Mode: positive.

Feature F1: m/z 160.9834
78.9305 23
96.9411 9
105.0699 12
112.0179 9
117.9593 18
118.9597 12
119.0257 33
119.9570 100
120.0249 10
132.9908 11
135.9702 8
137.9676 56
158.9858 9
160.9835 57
Likely inorganic or metal-containing ion. This scan alone may not settle the call. Retention 12.1 min.

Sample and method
Acquired on: Q Exactive
Method: C18 positive ESI Q Exactive Plus
Run type: pooled QC
Study: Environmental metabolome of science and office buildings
Keywords: built environment
